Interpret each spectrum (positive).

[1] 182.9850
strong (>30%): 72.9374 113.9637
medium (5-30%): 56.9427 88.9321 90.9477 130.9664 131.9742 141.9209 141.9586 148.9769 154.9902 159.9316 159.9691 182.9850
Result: Reads as inorganic or metal-containing ion. Retention 2.1 min.

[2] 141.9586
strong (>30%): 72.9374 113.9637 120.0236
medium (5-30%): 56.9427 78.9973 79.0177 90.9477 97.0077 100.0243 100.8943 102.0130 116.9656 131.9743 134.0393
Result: Reads as inorganic or metal-containing ion. Retention 1.8 min.

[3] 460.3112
strong (>30%): 89.0598 [C4H9O2+] 133.0860 [C6H13O3+]
medium (5-30%): 87.0441 [C4H7O2+] 90.0630 103.0390 [C4H7O3+] 177.1122 [C8H17O4+] 415.2541 [C18H39O10+ (C2H7N lost)]
weak (<5%): 69.0451 130.0862 134.0892
Result: [M+NH4]+ of C20H42O10; best candidate, uncertain: PEG-10EO, CCOCCOCCOCCOCCOCCOCCOCCOCCOCCO. Class: Organooxygen compounds. Retention 1.9 min.
Candidates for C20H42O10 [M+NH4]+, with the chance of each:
PEG-10EO, CCOCCOCCOCCOCCOCCOCCOCCOCCOCCO: 54%
none of these: 46%

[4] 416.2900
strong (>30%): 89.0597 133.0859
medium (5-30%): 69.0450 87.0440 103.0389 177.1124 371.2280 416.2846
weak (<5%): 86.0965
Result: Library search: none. No formula scored well. Low-mass fragments fit 133.0859 C6H13O3+, 103.0389 C4H7O3+, 89.0597 C4H9O2+, 87.0440 C4H7O2+, 69.0450 C3H5N2+. Often a marker: 133.0859 (polyethylene glycol unit), 89.0597 (polyethylene glycol unit); isomers are possible. Retention 1.9 min.

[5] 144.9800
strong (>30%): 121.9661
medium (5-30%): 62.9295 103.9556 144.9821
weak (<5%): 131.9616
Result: Reads as inorganic or metal-containing ion. A better scan would help confirm this. Retention 2.0 min.

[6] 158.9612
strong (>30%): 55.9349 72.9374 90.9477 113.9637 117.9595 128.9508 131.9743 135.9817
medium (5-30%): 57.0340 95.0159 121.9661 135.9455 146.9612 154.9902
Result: Reads as inorganic or metal-containing ion. Retention 1.8 min.

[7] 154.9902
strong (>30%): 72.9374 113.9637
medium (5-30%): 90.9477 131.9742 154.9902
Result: Reads as inorganic or metal-containing ion. Retention 2.3 min.

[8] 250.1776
strong (>30%): 250.1777 [precursor]
medium (5-30%): 69.0451 81.0700 [C6H9+] 95.0855 [C7H11+] 109.1012 [C8H13+]
weak (<5%): 57.0704 [C4H9+] 67.0546 [C5H7+] 69.0702 [C5H9+] 71.0858 [C5H11+] 93.0699 [C7H9+] 121.1010 [C9H13+] 133.1012 [C10H13+] 135.1169 [C10H15+] 209.2019
Result: [M+Na]+ of C13H25NO2; a weak lead is 13-aminotridec-8-enoic acid, NCCCCC=CCCCCCCC(=O)O or something close to it. Class: Fatty Acyls. Another ion of the same compound would help confirm this. Retention 2.3 min.

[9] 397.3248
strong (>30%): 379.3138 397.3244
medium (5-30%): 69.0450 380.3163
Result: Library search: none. Candidate ion formulas, none certain: C23H45N2OS+ 0.37. Mass differences fit H2O to 379.3138. Low-mass fragments fit 69.0450 C3H5N2+. Retention 2.1 min.

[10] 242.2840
strong (>30%): 242.2840 [precursor]
medium (5-30%): 57.0703 [C4H9+] 60.0812 [C3H10N+] 71.0858 [C5H11+] 130.1590 [C8H20N+] 200.2371 [C13H30N+ (C3H6 lost)] 214.2164 226.0809
weak (<5%): 69.0701 [C5H9+] 81.0700 83.0856 [C6H11+] 85.1012 [C6H13+] 95.0854 109.1010
Result: Composition C16H36N+; not identified further. Class: Organonitrogen compounds. Retention 2.4 min.

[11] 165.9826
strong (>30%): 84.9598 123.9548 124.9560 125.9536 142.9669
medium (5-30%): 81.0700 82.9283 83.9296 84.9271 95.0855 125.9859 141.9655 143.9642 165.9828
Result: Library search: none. No formula scored well. Retention 2.4 min.

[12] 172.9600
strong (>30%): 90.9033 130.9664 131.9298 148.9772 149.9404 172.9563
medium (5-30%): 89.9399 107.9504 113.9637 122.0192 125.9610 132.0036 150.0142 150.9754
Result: Reads as inorganic or metal-containing ion. Retention 1.9 min.

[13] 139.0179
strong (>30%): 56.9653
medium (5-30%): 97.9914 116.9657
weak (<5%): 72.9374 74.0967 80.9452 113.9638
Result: Reads as inorganic or metal-containing ion. Retention 1.8 min.

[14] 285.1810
strong (>30%): 269.1498 [C13H21N2O4+ (CH4 lost)] 285.1807 [precursor]
medium (5-30%): 185.0560 [C7H9N2O4+] 199.0715 [C8H11N2O4+ (C6H14 lost)] 270.1512
weak (<5%): 116.0705
Result: Ion formula probably C14H25N2O4+. The call may need more than this one scan. Retention 2.2 min.

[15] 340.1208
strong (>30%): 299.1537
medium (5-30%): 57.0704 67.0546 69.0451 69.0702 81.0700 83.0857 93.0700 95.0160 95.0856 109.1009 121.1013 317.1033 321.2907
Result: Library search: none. No formula scored well. Low-mass fragments fit 121.1013 C9H13+, 109.1009 C8H13+, 95.0856 C7H11+, 93.0700 C7H9+, 83.0857 C6H11+, 81.0700 C6H9+, 69.0702 C5H9+, 69.0451 C3H5N2+, 67.0546 C5H7+, 57.0704 C4H9+. Retention 2.3 min.

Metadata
Instrument: Q Exactive
This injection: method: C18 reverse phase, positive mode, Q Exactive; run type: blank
Project: ONR Primary - plasma
